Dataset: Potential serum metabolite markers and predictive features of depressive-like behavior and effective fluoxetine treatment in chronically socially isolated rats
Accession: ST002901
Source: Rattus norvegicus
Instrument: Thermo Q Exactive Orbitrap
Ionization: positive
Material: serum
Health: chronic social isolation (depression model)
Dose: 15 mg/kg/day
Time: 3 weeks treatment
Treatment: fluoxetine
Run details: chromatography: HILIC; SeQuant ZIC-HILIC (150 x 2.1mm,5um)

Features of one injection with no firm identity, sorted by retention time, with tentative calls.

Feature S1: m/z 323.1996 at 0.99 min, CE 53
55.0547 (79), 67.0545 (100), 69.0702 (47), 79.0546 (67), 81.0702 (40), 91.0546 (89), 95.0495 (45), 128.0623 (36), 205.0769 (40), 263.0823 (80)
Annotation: Composition C22H27O2+; not identified further. This scan alone may not settle the call. The spectrum may be mixed.
Annotated peaks: 55.0547 C4H7+ | 67.0545 C5H7+ | 69.0702 C5H9+ | 79.0546 C6H7+ | 81.0702 C6H9+ | 91.0546 C7H7+ | 95.0495 C6H7O+ | 128.0623 C10H8+•

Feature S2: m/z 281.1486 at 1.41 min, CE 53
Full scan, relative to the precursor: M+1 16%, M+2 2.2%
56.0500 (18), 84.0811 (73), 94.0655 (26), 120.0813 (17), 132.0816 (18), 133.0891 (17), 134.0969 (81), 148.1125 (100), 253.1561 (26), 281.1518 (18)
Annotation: Precursor loses CO to 253.1561. Ranked ion formulas (unconfirmed): C14H21N2O4+ (score 0.53, explains 100%). If right, neutral C14H20N2O4, [M+H]+. Under C14H21N2O4+: peaks explained: 253.1561 C13H21N2O3+, 148.1125 C10H14N+, 134.0969 C9H12N+, 132.0816 C9H10N+, 120.0813 C8H10N+, 94.0655 C6H8N+, 84.0811 C5H10N+, 56.0500 C3H6N+. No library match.

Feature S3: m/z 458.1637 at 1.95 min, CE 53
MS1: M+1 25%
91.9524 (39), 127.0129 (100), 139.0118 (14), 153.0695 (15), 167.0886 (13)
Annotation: Ion formula probably C25H24N5O2S+.
Annotated peaks: 167.0886 C10H15S+
Structure candidates for C25H23N5O2S [M+H]+, most likely first: bisindolylmaleimide IX, Cn1cc(C2=C(c3cn(CCCSC(=N)N)c4ccccc34)C(=O)NC2=O)c2ccccc21 (30%) | other (70%)

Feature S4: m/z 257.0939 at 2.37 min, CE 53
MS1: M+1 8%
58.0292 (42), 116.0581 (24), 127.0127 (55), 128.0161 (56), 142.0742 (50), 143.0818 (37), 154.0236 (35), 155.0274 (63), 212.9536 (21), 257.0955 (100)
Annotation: Formula: undetermined. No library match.

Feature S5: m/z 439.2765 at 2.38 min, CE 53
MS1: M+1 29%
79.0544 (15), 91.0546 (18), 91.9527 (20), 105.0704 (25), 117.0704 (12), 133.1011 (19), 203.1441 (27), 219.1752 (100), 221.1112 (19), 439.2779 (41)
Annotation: Ranked ion formulas (unconfirmed): C27H39N2OS+ (score 0.09, explains 64%). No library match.

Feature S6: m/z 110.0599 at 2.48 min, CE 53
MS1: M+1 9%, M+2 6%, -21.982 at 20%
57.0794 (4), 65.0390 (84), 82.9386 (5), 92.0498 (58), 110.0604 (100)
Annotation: Likely formula C6H7NO ([M+H]+, ion C6H8NO+).
Annotated peaks: 65.0390 C5H5+ (loss of CH3NO) | 92.0498 C6H6N+ (loss of H2O) | 110.0604 C6H8NO+ (precursor)
Structure candidates for C6H7NO [M+H]+, most likely first: 2-aminophenol, Nc1ccccc1O (17%) | other (83%)

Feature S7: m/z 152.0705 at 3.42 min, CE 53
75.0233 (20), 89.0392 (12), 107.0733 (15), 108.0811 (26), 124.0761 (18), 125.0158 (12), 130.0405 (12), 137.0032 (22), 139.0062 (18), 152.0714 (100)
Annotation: Ion formula probably C8H10NO2+. The spectrum may be mixed.
Annotated peaks: 89.0392 C7H5+ (loss of CH5NO2) | 107.0733 C7H9N+• | 108.0811 C7H10N+ (loss of CO2) | 124.0761 C7H10NO+ (loss of CO) | 152.0714 C8H10NO2+ (precursor)

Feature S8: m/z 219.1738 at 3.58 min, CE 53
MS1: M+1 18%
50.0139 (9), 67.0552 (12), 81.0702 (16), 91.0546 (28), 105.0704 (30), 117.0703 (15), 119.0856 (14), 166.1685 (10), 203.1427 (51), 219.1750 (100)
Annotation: Composition C15H23O+; not identified further.
Annotated peaks: 67.0552 C5H7+ | 81.0702 C6H9+ | 91.0546 C7H7+ | 105.0704 C8H9+ | 117.0703 C9H9+ | 119.0856 C9H11+ | 219.1750 C15H23O+ (precursor)
Structure candidates for C15H24O2 [M+H-H2O]+, most likely first: 3,5-Di-tert-butyl-4-hydroxybenzyl alcohol, CC(C)(C)c1cc(CO)cc(C(C)(C)C)c1O (30%) | 2,6-di-tert-butyl-4-methoxyphenol, COc1cc(C(C)(C)C)c(O)c(C(C)(C)C)c1 (4%) | other (66%)
